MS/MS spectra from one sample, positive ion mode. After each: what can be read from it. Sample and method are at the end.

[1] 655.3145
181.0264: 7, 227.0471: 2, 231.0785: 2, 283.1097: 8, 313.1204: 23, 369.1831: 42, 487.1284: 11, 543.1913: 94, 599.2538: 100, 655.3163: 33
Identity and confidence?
Precursor loses C4H8 to 599.2538. Ranked ion formulas (unconfirmed): C40H44N2NaO5+ (95% of fragment height). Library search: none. RT 15.7 min.

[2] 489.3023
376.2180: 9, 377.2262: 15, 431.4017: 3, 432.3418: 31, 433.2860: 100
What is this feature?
Best ion formula, uncertain: C29H44O4P+. The selected precursor is its M+2 isotope peak. (p = 0.65). RT 15.8 min.

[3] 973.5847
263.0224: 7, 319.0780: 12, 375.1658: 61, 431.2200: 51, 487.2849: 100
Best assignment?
Best ion formula, uncertain: C58H87O8P2+. A better scan would help confirm this. RT 15.9 min.

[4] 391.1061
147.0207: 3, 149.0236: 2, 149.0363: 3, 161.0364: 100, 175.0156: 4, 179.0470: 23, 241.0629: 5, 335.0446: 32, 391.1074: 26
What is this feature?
Reads as metal adduct ion. (p = 0.65). RT 15.9 min.

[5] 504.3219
319.1093: 7 = C17H20O4P+, 375.1721: 100 = C21H28O4P+, 431.2343: 68 = C25H36O4P+ (loss of C4H11N), 487.2973: 20 = C29H44O4P+ (loss of NH3)
Annotation?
Best ion formula, uncertain: C29H47NO4P+. (p = 0.59). RT 16.0 min.
Ranked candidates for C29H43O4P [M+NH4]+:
  CC(C)(C)c1cc2c(c(C(C)(C)C)c1)OP(=O)(O)Oc1c(cc(C(C)(C)C)cc1C(C)(C)C)C2: 47%
  none of these: 53%

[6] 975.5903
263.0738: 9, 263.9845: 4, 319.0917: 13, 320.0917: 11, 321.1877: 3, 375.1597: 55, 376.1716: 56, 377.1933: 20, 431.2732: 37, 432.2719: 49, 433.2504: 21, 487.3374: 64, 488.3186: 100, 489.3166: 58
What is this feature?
Best ion formula, uncertain: C58H87O8P2+. The selected precursor is its M+2 isotope peak. (p = 0.72). RT 16.0 min.

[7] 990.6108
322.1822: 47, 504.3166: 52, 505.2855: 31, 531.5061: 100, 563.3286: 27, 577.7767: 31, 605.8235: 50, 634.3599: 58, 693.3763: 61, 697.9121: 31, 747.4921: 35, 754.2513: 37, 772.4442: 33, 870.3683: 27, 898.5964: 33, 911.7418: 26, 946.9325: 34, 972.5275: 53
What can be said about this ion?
Best ion formula, uncertain: C58H90NO8P2+. This ion alone may not settle the call. RT 16.0 min.

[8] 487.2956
319.1094: 18 = C17H20O4P+, 375.1723: 100 = C21H28O4P+, 431.2346: 15 = C25H36O4P+ (loss of C4H8)
What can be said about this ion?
Tentatively CC(C)(C)c1cc2c(c(C(C)(C)C)c1)OP(=O)(O)Oc1c(cc(C(C)(C)C)cc1C(C)(C)C)C2 (C29H43O4P, [M+H]+). Likely class: Organic phosphoric acids and derivatives. (p = 0.54). RT 16.2 min.
Ranked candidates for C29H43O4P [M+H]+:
  CC(C)(C)c1cc2c(c(C(C)(C)C)c1)OP(=O)(O)Oc1c(cc(C(C)(C)C)cc1C(C)(C)C)C2: 54%
  CC(C)(C)c1ccc2c(C(C)(C)C)c1Cc1c(C(C)(C)C)ccc(c1C(C)(C)C)OP(=O)(O)O2: 4%
  COP1(=O)Oc2c(cc(C(C)(C)C)cc2C(C)(C)C)-c2cc(C(C)(C)C)cc(C(C)(C)C)c2O1: 4%
  CC(C)(C)c1cc2c(c(C(C)(C)C)c1)Cc1c(cc(C(C)(C)C)cc1C(C)(C)C)OP(=O)(O)O2: 4%
  none of these: 34%

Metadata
Organism: Homo sapiens
Instrument: LTQ Orbitrap Velos
Study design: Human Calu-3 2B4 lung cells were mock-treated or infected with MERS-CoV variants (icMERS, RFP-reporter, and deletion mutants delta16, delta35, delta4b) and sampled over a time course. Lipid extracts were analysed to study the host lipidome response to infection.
Treatment: MERS-CoV delta4b mutant infection
Time: 3 hours
Material: Calu-3 2B4 cells
Method: lipidomics, positive mode
Dataset: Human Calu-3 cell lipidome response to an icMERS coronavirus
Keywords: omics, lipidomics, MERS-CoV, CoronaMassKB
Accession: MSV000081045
